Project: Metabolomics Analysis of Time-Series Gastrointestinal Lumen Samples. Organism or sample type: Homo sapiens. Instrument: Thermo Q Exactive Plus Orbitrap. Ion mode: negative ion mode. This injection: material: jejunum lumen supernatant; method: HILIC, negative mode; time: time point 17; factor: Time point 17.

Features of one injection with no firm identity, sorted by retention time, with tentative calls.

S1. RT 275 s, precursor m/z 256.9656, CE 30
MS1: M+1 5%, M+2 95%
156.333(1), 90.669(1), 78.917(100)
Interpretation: Ion formula probably C6H10BrO6-. This scan alone may not settle the call. Estimated probability 0.73.
Structure candidates for C6H11BrO6 [M-H]-, most likely first: 0.08 2-bromo-6-(hydroxymethyl)oxane-2,3,4,5-tetrol, OCC1OC(O)(Br)C(O)C(O)C1O | 0.04 3-bromo-6-(hydroxymethyl)oxane-2,3,4,5-tetrol, OCC1OC(O)C(O)(Br)C(O)C1O | 0.88 not listed
Peak assignments: 78.917: Br-

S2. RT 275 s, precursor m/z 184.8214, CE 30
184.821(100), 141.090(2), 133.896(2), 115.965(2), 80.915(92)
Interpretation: Likely inorganic or metal-containing ion. Estimated probability 0.65.

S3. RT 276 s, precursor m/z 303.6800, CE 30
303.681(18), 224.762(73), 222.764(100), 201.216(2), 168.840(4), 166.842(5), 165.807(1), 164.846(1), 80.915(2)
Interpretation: Likely inorganic or metal-containing ion. This scan alone may not settle the call. Estimated probability 0.78.
